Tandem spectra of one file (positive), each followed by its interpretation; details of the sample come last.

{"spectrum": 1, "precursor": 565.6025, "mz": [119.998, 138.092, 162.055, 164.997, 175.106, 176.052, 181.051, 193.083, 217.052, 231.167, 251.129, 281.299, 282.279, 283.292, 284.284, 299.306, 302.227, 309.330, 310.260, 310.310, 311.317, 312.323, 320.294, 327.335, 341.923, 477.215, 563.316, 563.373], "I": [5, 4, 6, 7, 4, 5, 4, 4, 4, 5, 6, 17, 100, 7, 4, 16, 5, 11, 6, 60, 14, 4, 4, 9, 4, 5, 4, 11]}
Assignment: Peaks explained: 310.310 C20H40NO+, 299.306 C18H39N2O+, 282.279 C18H36NO+. Likely formula C37H76N2O ([M+H]+, ion C37H77N2O+). RT 19.9 min.

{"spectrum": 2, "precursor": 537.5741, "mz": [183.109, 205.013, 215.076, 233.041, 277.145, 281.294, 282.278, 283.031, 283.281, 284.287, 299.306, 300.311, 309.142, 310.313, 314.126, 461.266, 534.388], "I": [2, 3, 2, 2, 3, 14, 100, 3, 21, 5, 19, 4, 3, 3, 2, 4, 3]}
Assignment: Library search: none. Tentative formulas, best first: C35H73N2O+ 0.37. RT 12.6 min.

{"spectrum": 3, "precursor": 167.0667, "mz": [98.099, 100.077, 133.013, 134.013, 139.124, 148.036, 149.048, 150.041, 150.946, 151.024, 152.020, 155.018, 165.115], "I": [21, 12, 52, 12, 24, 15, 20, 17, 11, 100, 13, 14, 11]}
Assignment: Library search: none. No confident formula. By mass alone: 100.077 C5H10NO+. RT 18.6 min.

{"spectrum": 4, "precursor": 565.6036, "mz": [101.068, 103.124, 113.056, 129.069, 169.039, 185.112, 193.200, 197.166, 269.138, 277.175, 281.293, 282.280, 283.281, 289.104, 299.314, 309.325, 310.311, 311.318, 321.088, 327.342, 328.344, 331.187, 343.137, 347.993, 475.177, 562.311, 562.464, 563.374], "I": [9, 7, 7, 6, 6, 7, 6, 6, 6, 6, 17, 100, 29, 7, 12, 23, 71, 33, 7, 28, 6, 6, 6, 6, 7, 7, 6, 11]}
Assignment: Likely formula C37H76N2O ([M+H]+, ion C37H77N2O+). A better scan would help confirm this. RT 19.8 min.

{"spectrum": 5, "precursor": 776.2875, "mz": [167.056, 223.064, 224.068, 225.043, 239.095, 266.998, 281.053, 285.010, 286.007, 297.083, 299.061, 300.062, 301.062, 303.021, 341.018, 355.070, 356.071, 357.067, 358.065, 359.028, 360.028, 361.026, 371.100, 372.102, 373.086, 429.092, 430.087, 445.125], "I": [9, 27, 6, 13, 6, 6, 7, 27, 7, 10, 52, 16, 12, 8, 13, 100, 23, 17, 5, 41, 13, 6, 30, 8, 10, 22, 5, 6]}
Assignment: Likely siloxane background ion. RT 13.4 min.

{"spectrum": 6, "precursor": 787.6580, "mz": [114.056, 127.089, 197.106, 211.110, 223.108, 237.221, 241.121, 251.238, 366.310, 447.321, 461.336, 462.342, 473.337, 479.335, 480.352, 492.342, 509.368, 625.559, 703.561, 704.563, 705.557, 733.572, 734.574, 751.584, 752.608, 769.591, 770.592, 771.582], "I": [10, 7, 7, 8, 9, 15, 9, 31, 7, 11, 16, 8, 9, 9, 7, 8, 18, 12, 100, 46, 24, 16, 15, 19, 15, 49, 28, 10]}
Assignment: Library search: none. No confident formula. By mass alone: 114.056 C5H8NO2+. RT 14.3 min.

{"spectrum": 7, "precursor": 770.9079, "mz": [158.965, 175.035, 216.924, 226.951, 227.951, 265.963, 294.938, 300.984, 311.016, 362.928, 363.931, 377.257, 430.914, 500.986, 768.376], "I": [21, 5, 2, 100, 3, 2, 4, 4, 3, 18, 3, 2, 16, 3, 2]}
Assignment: Probably not a sample metabolite as such: salt cluster ion, C12H22O20P2Na8K+. RT 20.2 min.

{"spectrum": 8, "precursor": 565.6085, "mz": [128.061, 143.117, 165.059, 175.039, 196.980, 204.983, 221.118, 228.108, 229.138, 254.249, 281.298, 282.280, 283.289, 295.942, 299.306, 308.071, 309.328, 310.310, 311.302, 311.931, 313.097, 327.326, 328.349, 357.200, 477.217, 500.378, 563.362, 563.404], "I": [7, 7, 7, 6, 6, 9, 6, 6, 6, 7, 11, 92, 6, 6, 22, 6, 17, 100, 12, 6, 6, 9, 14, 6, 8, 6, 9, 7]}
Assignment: Likely formula C37H76N2O ([M+H]+, ion C37H77N2O+). A better scan would help confirm this. RT 20.0 min.

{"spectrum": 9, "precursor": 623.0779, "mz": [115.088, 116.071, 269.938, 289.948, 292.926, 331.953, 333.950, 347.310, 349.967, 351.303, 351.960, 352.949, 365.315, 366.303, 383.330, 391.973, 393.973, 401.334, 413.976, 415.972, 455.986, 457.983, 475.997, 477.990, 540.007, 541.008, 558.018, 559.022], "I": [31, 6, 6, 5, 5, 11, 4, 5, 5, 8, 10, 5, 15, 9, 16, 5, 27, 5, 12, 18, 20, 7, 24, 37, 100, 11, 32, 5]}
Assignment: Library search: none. No confident formula. By mass alone: 116.071 C5H10NO2+, 115.088 C5H11N2O+. RT 14.3 min.

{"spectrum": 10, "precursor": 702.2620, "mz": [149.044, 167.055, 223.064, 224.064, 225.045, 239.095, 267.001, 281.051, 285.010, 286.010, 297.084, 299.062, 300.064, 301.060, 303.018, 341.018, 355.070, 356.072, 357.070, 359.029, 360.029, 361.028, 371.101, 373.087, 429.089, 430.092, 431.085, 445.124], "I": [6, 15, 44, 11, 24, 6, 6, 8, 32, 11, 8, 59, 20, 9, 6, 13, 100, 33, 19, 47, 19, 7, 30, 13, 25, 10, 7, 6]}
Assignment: Likely siloxane background ion. RT 12.9 min.

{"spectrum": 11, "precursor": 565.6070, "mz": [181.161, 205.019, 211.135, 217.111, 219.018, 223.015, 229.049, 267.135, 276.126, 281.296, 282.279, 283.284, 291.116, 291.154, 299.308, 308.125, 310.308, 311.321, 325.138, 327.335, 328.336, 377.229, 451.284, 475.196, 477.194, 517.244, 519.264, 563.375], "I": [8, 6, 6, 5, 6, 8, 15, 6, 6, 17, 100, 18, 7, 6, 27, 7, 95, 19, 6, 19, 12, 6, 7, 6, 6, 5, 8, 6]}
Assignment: Likely formula C37H76N2O ([M+H]+, ion C37H77N2O+). A better scan would help confirm this. RT 19.7 min.

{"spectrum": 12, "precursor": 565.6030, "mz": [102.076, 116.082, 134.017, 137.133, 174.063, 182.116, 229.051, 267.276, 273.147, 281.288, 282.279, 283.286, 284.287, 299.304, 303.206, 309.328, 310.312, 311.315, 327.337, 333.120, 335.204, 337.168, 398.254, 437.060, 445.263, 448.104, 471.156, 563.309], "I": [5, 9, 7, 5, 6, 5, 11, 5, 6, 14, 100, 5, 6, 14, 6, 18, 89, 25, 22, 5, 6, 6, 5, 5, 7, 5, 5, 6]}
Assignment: Likely formula C37H76N2O ([M+H]+, ion C37H77N2O+). A better scan would help confirm this. RT 19.8 min.

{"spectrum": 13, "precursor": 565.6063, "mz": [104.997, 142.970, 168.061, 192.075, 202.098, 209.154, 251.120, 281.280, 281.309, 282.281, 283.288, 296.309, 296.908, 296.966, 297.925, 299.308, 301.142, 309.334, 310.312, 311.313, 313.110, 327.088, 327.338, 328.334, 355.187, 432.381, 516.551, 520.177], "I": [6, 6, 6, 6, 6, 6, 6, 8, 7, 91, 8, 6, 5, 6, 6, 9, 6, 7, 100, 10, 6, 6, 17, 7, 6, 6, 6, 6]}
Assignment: Likely formula C37H76N2O ([M+H]+, ion C37H77N2O+). A better scan would help confirm this. RT 19.5 min.

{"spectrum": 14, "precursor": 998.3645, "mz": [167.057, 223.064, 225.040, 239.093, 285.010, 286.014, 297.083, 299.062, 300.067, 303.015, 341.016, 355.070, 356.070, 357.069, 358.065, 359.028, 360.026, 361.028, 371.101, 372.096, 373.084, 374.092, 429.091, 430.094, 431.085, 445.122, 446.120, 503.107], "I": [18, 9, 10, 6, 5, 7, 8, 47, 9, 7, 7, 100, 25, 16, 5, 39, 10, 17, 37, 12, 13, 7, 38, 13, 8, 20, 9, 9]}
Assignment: Likely siloxane background ion. RT 13.5 min.

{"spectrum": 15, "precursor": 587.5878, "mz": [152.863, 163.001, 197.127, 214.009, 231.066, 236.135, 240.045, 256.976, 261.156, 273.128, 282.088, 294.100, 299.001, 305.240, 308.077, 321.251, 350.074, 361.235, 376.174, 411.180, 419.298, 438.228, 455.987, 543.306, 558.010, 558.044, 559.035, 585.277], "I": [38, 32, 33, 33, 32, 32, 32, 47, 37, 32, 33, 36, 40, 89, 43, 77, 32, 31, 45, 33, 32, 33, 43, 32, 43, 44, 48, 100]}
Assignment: Ion formula C37H76N2NaO+; adduct and structure open. This ion alone may not settle the call. RT 19.7 min.

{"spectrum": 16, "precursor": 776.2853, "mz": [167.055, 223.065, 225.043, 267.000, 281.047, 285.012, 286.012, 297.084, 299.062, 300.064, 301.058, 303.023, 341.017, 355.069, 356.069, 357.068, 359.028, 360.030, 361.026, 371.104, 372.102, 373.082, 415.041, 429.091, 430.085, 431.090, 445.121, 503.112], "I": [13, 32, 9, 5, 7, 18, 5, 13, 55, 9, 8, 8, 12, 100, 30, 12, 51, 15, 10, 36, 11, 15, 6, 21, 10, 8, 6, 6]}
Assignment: Likely siloxane background ion. RT 13.4 min.

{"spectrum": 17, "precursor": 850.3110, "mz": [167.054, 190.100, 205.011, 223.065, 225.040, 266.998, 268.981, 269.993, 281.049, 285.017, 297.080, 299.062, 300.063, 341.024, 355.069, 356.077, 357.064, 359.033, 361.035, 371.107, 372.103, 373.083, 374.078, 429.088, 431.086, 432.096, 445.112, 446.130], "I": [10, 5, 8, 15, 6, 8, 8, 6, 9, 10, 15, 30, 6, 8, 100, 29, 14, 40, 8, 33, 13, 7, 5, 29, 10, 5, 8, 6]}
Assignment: Likely siloxane background ion. A better scan would help confirm this. RT 13.5 min.

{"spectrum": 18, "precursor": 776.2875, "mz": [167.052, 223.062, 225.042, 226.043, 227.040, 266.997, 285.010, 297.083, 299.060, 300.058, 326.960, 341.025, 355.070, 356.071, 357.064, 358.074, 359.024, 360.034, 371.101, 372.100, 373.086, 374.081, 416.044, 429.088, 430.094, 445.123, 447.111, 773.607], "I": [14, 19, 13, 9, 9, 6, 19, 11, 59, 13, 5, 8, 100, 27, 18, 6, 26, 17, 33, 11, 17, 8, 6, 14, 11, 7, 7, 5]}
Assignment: Likely siloxane background ion. RT 12.6 min.

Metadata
Organism listed for the study: Colostethus panamansis
MS platform: maXis
Sample metadata: extract: ethyl acetate; setting: ventral skin; medium: R2A broth
Project: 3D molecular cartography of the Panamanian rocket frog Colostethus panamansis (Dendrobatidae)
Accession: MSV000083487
